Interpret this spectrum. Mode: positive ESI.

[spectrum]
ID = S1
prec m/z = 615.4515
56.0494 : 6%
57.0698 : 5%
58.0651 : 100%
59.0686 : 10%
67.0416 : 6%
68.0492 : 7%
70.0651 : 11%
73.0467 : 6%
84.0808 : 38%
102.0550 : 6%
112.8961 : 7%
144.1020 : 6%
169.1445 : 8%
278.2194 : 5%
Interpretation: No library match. Formula: undetermined. Small ions: 169.1445 C8H17N4+, 144.1020 C7H14NO2+, 102.0550 C4H8NO2+, 84.0808 C5H10N+, 70.0651 C4H8N+, 68.0492 C4H6N+, 58.0651 C3H8N+, 56.0494 C3H6N+.
